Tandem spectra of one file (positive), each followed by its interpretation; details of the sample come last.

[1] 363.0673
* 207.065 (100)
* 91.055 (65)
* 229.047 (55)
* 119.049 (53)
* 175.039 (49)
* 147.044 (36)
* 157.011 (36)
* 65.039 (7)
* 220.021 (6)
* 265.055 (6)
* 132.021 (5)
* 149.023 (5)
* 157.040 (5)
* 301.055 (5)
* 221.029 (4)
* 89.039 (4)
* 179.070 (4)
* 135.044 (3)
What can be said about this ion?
Likely Sinapoyl malate, COc1cc(C=CC(=O)OC(CC(=O)O)C(=O)O)cc(OC)c1O (C15H16O9, [M+Na]+). Likely class: Cinnamic acids and derivatives. (p = 0.71). Eluted at 449 s.
Structure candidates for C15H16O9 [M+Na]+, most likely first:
- Sinapoyl malate, COc1cc(C=CC(=O)OC(CC(=O)O)C(=O)O)cc(OC)c1O 71%
- other 29%

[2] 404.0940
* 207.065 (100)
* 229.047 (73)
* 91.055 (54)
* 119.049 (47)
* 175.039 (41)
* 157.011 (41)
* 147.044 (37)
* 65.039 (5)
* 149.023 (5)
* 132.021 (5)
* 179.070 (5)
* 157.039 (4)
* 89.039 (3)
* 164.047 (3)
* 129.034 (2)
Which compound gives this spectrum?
Tentative composition C17H19NNaO9+. (p = 0.70). Eluted at 451 s.

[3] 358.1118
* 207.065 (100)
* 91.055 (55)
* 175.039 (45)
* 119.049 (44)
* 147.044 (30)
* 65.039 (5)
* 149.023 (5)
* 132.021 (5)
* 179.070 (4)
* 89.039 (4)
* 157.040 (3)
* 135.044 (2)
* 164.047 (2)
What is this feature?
Likely Sinapoyl malate, COc1cc(C=CC(=O)OC(CC(=O)O)C(=O)O)cc(OC)c1O or a close isomer (C15H16O9, [M+NH4]+). (p = 0.89). Eluted at 452 s.
Structure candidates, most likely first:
- Sinapoyl malate, COc1cc(C=CC(=O)OC(CC(=O)O)C(=O)O)cc(OC)c1O as [M+NH4]+ 36%
- COc1cc(C=CC(=O)OCCOCCO[N+](=O)[O-])cc(OC)c1O as [M+H]+ (in silico) 4%
- other 60%

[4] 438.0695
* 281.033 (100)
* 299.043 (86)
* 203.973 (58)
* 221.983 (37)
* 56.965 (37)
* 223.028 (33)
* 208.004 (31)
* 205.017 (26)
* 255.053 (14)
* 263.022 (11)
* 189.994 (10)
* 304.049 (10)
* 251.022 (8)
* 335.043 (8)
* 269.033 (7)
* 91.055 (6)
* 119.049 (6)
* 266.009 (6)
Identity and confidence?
Reads as metal adduct ion. (p = 0.59). Eluted at 456 s.

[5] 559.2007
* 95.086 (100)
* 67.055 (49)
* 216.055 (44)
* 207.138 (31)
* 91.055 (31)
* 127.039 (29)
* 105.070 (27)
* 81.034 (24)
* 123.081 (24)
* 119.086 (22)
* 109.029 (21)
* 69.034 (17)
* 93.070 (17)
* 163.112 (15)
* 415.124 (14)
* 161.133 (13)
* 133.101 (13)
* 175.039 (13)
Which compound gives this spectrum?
Tentative composition C25H35O14+. (p = 0.59). Eluted at 457 s.

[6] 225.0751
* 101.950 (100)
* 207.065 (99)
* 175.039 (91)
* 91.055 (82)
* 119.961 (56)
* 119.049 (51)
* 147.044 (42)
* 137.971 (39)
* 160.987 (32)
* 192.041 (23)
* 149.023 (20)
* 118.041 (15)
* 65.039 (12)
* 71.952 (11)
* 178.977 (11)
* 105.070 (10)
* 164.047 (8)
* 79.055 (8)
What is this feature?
Neutral losses: H2O to 207.065. Likely Sinapic acid, COc1cc(C=CC(=O)O)cc(OC)c1O (C11H12O5, [M+H]+). Likely class: Cinnamic acids and derivatives. (p = 0.77). Eluted at 460 s.
Structure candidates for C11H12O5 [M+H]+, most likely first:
- Sinapic acid, COc1cc(C=CC(=O)O)cc(OC)c1O 77%
- 3-(4-hydroxy-2,5-dimethoxyphenyl)prop-2-enoic acid, COc1cc(C=CC(=O)O)c(OC)cc1O 3%
- other 20%

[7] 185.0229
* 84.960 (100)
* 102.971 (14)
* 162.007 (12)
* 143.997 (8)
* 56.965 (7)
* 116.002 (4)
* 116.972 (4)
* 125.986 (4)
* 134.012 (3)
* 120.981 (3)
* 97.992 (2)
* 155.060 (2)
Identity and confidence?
Reads as calcium adduct ion (CaC5H9N2O3+). (p = 0.93). Eluted at 461 s.

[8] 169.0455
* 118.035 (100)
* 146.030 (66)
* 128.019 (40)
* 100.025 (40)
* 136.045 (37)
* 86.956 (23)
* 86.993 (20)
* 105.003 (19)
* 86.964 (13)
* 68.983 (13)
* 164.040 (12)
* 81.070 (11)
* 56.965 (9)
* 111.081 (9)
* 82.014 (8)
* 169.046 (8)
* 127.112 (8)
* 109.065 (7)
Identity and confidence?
Reads as magnesium adduct ion (MgC5H9N2O3+). (p = 0.85). Eluted at 464 s.

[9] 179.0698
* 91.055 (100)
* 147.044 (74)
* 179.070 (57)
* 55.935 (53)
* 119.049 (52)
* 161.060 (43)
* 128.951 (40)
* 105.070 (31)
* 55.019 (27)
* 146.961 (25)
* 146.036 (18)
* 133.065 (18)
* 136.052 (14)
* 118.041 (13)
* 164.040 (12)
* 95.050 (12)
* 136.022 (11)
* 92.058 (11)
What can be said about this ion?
Neutral losses: H2O to 161.060, CH4O to 147.044, C2H4O2 to 119.049, C2H2O3 to 105.070. Small ions: 105.070 C8H9+, 91.055 C7H7+, 55.019 C3H3O+. Often a marker: 91.055 (benzyl or tropylium); isomers are possible. Formula: undetermined. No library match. Eluted at 468 s.

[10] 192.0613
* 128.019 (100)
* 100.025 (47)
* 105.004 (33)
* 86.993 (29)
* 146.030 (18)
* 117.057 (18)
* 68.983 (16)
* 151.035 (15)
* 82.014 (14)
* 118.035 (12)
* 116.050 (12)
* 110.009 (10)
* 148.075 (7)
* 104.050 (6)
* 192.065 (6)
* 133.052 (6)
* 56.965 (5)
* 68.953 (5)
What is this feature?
Formula: undetermined. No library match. Eluted at 470 s.

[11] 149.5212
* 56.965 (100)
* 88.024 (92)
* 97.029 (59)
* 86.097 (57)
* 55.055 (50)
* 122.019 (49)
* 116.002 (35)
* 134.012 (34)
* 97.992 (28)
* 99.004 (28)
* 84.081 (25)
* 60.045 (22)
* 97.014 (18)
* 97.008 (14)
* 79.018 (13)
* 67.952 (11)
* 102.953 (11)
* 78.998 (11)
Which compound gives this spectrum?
Formula: undetermined. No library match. Eluted at 471 s.

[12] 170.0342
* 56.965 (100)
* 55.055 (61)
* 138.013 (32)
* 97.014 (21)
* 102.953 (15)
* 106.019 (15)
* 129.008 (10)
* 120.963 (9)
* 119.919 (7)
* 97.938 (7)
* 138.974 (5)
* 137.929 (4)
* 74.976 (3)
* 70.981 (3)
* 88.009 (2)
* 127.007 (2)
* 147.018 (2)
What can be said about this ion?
Neutral losses: CH2O2 + H2O to 106.019. Formula: undetermined. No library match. Eluted at 471 s.

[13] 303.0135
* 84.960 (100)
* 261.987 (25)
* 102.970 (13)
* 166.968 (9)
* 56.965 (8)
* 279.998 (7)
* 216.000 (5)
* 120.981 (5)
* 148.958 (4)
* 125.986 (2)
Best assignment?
Reads as inorganic or metal-containing ion. (p = 0.80). Eluted at 472 s.

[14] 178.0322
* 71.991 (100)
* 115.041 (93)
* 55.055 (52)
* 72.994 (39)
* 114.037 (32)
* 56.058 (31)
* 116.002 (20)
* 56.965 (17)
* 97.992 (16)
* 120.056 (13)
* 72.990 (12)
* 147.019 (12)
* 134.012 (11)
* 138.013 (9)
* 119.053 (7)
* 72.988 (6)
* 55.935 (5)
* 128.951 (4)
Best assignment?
Formula: undetermined. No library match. Eluted at 472 s.

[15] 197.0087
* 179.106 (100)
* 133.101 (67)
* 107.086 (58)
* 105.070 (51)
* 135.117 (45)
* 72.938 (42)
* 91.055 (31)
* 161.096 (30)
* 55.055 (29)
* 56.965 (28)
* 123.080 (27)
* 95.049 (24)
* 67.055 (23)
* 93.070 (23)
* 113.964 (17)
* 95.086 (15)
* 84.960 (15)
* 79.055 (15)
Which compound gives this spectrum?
Formula: undetermined. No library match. Eluted at 473 s.

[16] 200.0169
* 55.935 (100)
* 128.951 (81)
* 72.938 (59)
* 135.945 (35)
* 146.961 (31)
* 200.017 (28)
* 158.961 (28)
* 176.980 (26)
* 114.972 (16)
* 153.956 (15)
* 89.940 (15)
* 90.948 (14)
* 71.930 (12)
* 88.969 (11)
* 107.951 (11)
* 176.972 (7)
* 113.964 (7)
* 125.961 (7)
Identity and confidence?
Tentative composition C6H11NNaOS2+. This ion alone may not settle the call. Much of the strong signal is not assigned to this ion. Eluted at 473 s.

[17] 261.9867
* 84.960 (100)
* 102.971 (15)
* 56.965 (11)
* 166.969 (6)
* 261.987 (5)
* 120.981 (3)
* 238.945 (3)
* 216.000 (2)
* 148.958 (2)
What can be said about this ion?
Reads as inorganic or metal-containing ion. (p = 0.80). Eluted at 474 s.

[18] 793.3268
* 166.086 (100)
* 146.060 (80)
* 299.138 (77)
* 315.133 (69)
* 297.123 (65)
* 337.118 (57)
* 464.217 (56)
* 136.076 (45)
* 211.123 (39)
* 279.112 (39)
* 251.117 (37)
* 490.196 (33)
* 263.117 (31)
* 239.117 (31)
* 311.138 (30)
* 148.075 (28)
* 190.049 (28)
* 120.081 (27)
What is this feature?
[M+H]+ of C40H48N4O13; a weak lead is Bn-NCC-2, C=CC1=C(C)C(Cc2[nH]c(C3c4[nH]c(Cc5[nH]c(C=O)c(C)c5CCOC5OC(CO)C(O)C(O)C5O)c(C)c4C(=O)C3C(=O)O)c(CCC(=O)O)c2C)NC1=O or something close to it. (p = 0.51). Eluted at 475 s.
Structure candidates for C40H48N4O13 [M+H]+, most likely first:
- Bn-NCC-2, C=CC1=C(C)C(Cc2[nH]c(C3c4[nH]c(Cc5[nH]c(C=O)c(C)c5CCOC5OC(CO)C(O)C(O)C5O)c(C)c4C(=O)C3C(=O)O)c(CCC(=O)O)c2C)NC1=O 16%
- other 84%

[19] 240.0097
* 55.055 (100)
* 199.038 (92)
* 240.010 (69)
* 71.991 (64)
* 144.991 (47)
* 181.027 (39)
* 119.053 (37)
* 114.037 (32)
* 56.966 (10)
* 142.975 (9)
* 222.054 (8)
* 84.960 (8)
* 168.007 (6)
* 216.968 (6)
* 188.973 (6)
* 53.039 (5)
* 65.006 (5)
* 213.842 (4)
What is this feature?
Small ions: 53.039 C4H5+. Formula: undetermined. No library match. Eluted at 475 s.

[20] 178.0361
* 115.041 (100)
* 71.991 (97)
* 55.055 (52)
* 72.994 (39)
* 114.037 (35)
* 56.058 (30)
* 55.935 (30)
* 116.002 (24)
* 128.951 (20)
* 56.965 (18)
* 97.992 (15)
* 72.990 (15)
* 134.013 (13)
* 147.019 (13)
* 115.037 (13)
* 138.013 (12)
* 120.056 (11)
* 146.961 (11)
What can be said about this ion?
Tentative composition C6H12NOS2+. Much of the strong signal is not assigned to this ion. Eluted at 477 s.

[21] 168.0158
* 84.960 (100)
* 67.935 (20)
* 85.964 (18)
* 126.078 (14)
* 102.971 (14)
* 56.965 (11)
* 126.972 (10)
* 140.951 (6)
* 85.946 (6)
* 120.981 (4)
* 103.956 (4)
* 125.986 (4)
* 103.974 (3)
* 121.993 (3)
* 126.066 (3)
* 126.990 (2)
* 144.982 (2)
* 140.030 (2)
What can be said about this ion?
Reads as inorganic or metal-containing ion. (p = 0.80). Eluted at 477 s.

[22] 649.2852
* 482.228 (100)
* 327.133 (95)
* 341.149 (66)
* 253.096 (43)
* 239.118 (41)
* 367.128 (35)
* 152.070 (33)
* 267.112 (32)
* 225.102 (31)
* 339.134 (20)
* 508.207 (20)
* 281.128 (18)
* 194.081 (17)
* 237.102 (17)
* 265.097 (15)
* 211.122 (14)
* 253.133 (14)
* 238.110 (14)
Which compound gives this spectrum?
Tentative composition C34H41N4O9+. (p = 0.60). Eluted at 480 s.

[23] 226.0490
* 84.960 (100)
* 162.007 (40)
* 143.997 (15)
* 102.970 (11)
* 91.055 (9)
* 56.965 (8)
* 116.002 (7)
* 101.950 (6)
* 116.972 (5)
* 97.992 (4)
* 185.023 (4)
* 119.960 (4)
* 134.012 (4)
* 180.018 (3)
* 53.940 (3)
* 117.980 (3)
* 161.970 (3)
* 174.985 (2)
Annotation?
Reads as inorganic or metal-containing ion. (p = 0.80). Eluted at 480 s.

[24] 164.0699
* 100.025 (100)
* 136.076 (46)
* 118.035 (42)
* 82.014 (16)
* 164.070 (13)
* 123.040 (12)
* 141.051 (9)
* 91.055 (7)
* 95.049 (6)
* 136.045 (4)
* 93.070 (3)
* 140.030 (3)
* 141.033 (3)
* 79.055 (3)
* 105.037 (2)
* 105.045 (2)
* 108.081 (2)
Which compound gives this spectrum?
Neutral losses: CO to 136.076. Tentative composition C9H10NO2+. This ion alone may not settle the call. Much of the strong signal is not assigned to this ion. Eluted at 481 s.

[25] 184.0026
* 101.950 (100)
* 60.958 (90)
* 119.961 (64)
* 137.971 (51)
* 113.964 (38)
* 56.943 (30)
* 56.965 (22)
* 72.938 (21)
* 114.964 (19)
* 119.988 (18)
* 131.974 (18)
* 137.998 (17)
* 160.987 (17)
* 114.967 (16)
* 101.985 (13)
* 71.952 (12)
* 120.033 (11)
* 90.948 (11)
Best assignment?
Reads as inorganic or metal-containing ion. (p = 0.80). Eluted at 486 s.

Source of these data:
Organism: Arabidopsis thaliana
MS platform: Q Exactive
Extract: methanol-water (1:1)
Time: 0 h after wounding
Treatment: wounding
Setting: far-red enriched light
Method: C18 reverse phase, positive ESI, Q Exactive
Material: leaves
Genotype: sulfotransferase 2a mutant
Dataset: Athaliana WT mutant 0-6h positive mode
